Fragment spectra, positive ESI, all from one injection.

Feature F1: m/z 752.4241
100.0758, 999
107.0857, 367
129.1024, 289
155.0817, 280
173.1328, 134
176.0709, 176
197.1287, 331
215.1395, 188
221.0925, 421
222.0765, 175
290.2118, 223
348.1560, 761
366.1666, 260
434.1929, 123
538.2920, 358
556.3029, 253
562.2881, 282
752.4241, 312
By mass alone: 173.1328 C13H17+, 155.0817 C7H11N2O2+, 129.1024 C6H13N2O+, 107.0857 C8H11+, 100.0758 C5H10NO+. tR 7.6 min.

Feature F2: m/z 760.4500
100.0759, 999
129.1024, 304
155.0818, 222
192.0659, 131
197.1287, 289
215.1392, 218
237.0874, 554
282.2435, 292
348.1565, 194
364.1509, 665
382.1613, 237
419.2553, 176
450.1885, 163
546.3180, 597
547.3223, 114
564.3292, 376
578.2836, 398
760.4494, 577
C39H62N5O10+; most likely C39H61N5O10 as [M+H]+. No structure assigned. A better scan would help confirm this. Confidence 0.74. tR 7.6 min.
Chance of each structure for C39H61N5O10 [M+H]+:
- CCCCCCCCCCCC(=O)N(O)CCCCC(NC(=O)C1(C)COC(c2ccccc2O)=N1)C(=O)OC(C)CC(=O)NC1CCCCN(O)C1=O: 0.37
- other: 0.63
Annotated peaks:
- 760.4494 C39H62N5O10+ (precursor)
- 578.2836 C27H40N5O9+
- 546.3180 C29H44N3O7+
- 419.2553 C23H35N2O5+
- 382.1613 C17H24N3O7+
- 364.1509 C17H22N3O6+
- 348.1565 C17H22N3O5+
- 282.2435 C17H32NO2+
- 237.0874 C11H13N2O4+
- 215.1392 C10H19N2O3+
- 197.1287 C10H17N2O2+
- 192.0659 C10H10NO3+
- 155.0818 C7H11N2O2+
- 129.1024 C6H13N2O+
- 100.0759 C5H10NO+

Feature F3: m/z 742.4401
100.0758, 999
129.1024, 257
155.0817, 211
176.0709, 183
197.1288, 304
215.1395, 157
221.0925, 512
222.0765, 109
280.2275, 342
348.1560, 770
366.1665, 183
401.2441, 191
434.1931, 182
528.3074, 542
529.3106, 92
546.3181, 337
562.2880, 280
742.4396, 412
Best ion formula, uncertain: C39H60N5O9+. A better scan would help confirm this. Confidence 0.73. tR 7.7 min.
Chance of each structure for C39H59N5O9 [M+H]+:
- CCCCCCCCCCCC(OC(=O)C(CCCCN(O)C(C)=O)NC(=O)c1coc(-c2ccccc2)n1)C(C)C(=O)NC1CCCCN(O)C1=O (in silico): 0.10
- Nocardimicin C, CCCCCCCCCCCC(OC(=O)C(CCCCN(O)C(C)=O)NC(=O)c1coc(-c2ccccc2O)n1)C(C)C(=O)NC1CCCCNC1=O: 0.04
- other: 0.86
Annotated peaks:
- 742.4396 C39H60N5O9+ (precursor)
- 562.2880 C27H40N5O8+
- 546.3181 C29H44N3O7+
- 528.3074 C29H42N3O6+
- 434.1931 C21H28N3O7+
- 401.2441 C23H33N2O4+
- 366.1665 C17H24N3O6+
- 348.1560 C17H22N3O5+
- 280.2275 C17H30NO2+
- 221.0925 C11H13N2O3+
- 215.1395 C10H19N2O3+
- 197.1288 C10H17N2O2+
- 176.0709 C10H10NO2+
- 155.0817 C7H11N2O2+
- 129.1024 C6H13N2O+
- 100.0758 C5H10NO+

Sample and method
Species: Streptomyces sp.
Mass spectrometer: Q Exactive
Sample metadata: material: culture extract; time: 14 days; extract: methanol; method: C18 reversed phase, positive mode DDA, Q Exactive; medium: ISP-2 agar
Project: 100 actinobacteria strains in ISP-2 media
